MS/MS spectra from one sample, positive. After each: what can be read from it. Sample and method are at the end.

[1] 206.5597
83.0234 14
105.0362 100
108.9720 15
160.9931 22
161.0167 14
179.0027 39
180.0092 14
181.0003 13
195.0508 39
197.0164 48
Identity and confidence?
No confident match or formula. Observed at 5.5 min.

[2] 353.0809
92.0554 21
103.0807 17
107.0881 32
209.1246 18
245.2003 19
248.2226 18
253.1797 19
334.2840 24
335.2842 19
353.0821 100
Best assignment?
Ion formula probably C18H18KO5+. This ion alone may not settle the call. Much of the strong signal is not assigned to this ion. Observed at 5.4 min.

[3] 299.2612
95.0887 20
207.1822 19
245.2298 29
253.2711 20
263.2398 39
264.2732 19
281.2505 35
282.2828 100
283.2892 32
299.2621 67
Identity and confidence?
Ion formula probably C18H35O3+. Much of the strong signal is not assigned to this ion. Observed at 5.5 min.

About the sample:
Organism: Homo sapiens
Mass spectrometer: maXis
Preparation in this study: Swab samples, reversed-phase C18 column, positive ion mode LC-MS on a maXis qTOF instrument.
Run details: material: skin swab, foot; method: C18 column, positive mode, maXis
Project: Surferbiome Morocco
MassIVE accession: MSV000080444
